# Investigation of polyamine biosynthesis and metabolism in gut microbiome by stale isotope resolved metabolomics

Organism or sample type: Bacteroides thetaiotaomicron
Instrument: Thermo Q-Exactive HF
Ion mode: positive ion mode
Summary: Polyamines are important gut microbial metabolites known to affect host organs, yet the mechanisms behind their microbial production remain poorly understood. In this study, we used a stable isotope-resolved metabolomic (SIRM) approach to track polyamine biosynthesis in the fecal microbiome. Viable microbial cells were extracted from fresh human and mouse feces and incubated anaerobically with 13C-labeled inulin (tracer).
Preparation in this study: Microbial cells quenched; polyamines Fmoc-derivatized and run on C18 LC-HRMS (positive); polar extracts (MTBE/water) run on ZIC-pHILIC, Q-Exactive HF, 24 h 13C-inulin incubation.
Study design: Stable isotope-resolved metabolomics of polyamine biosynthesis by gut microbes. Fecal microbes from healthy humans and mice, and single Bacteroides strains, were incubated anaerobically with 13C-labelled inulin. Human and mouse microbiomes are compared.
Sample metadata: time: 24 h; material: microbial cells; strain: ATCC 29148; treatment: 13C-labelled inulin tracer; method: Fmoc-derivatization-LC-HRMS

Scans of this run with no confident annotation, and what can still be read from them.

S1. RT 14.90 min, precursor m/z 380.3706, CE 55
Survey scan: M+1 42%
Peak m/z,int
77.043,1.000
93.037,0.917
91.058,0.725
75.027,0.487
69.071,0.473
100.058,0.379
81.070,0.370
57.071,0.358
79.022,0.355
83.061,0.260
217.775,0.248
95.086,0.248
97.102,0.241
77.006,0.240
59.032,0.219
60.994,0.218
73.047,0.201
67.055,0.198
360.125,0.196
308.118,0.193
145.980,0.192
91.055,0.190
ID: Low-mass fragments fit 97.102 C7H13+, 95.086 C7H11+, 83.061 C4H7N2+, 81.070 C6H9+, 67.055 C5H7+.

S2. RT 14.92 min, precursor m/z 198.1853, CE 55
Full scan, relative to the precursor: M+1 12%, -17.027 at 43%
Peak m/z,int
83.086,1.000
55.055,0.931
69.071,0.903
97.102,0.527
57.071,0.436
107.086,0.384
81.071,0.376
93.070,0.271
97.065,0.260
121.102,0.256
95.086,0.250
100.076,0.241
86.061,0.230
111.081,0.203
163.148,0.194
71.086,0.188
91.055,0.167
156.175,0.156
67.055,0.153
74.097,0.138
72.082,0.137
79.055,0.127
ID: Likely Azacyclotridecan-2-one, O=C1CCCCCCCCCCCN1 (C12H23NO, [M+H]+).
Possible structures for C12H23NO [M+H]+ (probability): Azacyclotridecan-2-one, O=C1CCCCCCCCCCCN1 (0.76); something else (0.24)
Peak formulas, by exact mass: 163.148 C12H19+ (H2O + NH3 lost); 156.175 C10H22N+ (C2H2O lost); 121.102 C9H13+ (C3H11NO lost); 111.081 C7H11O+ (C5H13N lost); 107.086 C8H11+ (C4H13NO lost); 100.076 C5H10NO+ (C7H14 lost); 97.102 C7H13+; 97.065 C6H9O+; 95.086 C7H11+; 93.070 C7H9+; 91.055 C7H7+; 86.061 C4H8NO+; 83.086 C6H11+; 81.071 C6H9+; 79.055 C6H7+; 74.097 C4H12N+; 72.082 C4H10N+; 71.086 C5H11+; 69.071 C5H9+; 67.055 C5H7+; 57.071 C4H9+; 55.055 C4H7+

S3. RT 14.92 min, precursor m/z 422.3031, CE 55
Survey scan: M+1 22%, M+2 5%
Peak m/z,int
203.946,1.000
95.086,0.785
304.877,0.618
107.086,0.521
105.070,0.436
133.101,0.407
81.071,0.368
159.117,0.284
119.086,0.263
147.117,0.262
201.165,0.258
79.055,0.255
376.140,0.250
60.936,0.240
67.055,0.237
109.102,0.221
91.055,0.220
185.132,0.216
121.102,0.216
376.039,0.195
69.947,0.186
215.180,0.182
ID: Composition C23H45KNO3+; not identified further. This ion alone may not settle the call.
Peak formulas, by exact mass: 215.180 C16H23+; 201.165 C15H21+; 185.132 C14H17+; 159.117 C12H15+; 147.117 C11H15+; 133.101 C10H13+; 121.102 C9H13+; 119.086 C9H11+; 109.102 C8H13+; 107.086 C8H11+; 105.070 C8H9+; 95.086 C7H11+; 91.055 C7H7+; 81.071 C6H9+; 79.055 C6H7+; 67.055 C5H7+

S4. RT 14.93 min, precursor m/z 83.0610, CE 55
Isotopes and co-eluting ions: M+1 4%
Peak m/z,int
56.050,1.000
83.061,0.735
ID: Ion C4H7N2+, likely [M+H]+ of C4H6N2; structure open.
Possible structures for C4H6N2 [M+H]+ (probability): Fomepizole, Cc1cn[nH]c1 (0.29); 4-methylimidazole, Cc1cnc[nH]1 (0.08); 1-Methylimidazole, Cn1ccnc1 (0.08); 2-Methylimidazole, Cc1ncc[nH]1 (0.04); something else (0.51)
Peak formulas, by exact mass: 83.061 C4H7N2+ precursor; 56.050 C3H6N+ (HCN lost)

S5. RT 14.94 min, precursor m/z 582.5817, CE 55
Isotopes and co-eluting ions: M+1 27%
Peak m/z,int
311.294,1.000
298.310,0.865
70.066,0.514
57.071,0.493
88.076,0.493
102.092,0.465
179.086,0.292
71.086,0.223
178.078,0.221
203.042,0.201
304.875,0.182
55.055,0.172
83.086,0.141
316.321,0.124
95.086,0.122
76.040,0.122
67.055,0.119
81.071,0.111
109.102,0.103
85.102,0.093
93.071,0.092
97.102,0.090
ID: Composition C37H76NO3+; not identified further.
Peak formulas, by exact mass: 316.321 C19H42NO2+; 109.102 C8H13+; 97.102 C7H13+; 95.086 C7H11+; 93.071 C7H9+; 85.102 C6H13+; 83.086 C6H11+; 81.071 C6H9+; 71.086 C5H11+; 67.055 C5H7+; 57.071 C4H9+; 55.055 C4H7+

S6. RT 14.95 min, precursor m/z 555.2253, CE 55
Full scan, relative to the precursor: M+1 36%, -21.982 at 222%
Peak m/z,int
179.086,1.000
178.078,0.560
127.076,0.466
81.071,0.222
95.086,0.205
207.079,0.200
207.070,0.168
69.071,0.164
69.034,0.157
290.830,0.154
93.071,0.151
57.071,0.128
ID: Ion C34H32N2NaO4+, likely [M+Na]+ of C34H32N2O4; structure open. This ion alone may not settle the call.
Peak formulas, by exact mass: 207.079 C13H12NaO+; 179.086 C14H11+; 178.078 C14H10+•; 127.076 C7H11O2+; 95.086 C7H11+; 93.071 C7H9+; 81.071 C6H9+; 69.071 C5H9+; 69.034 C4H5O+; 57.071 C4H9+

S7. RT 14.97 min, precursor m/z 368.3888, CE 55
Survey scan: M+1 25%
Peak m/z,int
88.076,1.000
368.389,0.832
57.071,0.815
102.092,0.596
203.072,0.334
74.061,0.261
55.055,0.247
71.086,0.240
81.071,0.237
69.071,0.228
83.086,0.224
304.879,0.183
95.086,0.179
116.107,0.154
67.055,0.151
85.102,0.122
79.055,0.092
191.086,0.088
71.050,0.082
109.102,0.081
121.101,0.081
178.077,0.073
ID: Tentatively tetracosanamide, CCCCCCCCCCCCCCCCCCCCCCCC(N)=O or a related isomer (C24H49NO, [M+H]+). Likely class: Fatty Acyls.
Possible structures for C24H49NO [M+H]+ (probability): tetracosanamide, CCCCCCCCCCCCCCCCCCCCCCCC(N)=O (0.38); something else (0.62)
Peak formulas, by exact mass: 368.389 C24H50NO+ precursor; 121.101 C9H13+; 116.107 C6H14NO+; 109.102 C8H13+; 102.092 C5H12NO+; 95.086 C7H11+; 88.076 C4H10NO+; 85.102 C6H13+; 83.086 C6H11+; 81.071 C6H9+; 79.055 C6H7+; 74.061 C3H8NO+; 71.086 C5H11+; 71.050 C4H7O+; 69.071 C5H9+; 67.055 C5H7+; 57.071 C4H9+; 55.055 C4H7+

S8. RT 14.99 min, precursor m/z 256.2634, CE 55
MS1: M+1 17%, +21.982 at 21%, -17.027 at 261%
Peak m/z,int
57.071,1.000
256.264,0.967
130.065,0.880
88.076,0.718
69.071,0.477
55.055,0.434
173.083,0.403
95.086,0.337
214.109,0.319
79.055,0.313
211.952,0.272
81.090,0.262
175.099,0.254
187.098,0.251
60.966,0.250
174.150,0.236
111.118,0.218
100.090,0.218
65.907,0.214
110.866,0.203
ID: Best ion formula, uncertain: C16H34NO+.
